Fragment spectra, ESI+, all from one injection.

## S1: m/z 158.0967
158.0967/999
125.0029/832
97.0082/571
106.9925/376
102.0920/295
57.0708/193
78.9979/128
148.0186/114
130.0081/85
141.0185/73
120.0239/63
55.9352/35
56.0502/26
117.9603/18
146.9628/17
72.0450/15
Ion formula probably C11H12N+. Possibly formed in the source. Much of the strong signal is not assigned to this ion. tR 7.5 min.

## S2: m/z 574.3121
574.3137/999 C26H50NNaO9P+ precursor
146.9822/771 C2H5NaO4P+
86.0972/683 C5H12N+
104.1076/296 C5H14NO+
232.0713/244 C7H16NNaO4P+
206.0552/141
71.0738/135
203.0075/131
67.0552/113 C5H7+
70.0659/102 C4H8N+
427.1511/73
55.0551/70 C4H7+
184.0739/69
219.0023/66
172.9978/63 C4H7NaO4P+
93.0707/60 C7H9+
303.1550/58
79.0550/55 C6H7+
391.2445/54
81.0707/53 C6H9+
557.5451/52
57.0343/50 C3H5O+
475.3935/47
64.8947/43
69.0706/42 C5H9+
76.9619/39
C26H50NNaO9P+; most likely C26H50NO9P as [M+Na]+. No structure assigned. Estimated probability 0.80. tR 7.6 min.

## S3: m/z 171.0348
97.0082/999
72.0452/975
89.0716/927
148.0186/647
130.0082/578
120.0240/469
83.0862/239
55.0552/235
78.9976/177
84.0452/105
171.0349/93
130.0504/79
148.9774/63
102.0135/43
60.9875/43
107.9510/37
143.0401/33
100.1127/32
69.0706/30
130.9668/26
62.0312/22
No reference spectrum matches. No formula scored well. Small ions: 84.0452 C4H6NO+. tR 7.6 min.

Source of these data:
Source: Mus musculus domesticus
Mass spectrometer: Q Exactive
Material: serum
Dataset: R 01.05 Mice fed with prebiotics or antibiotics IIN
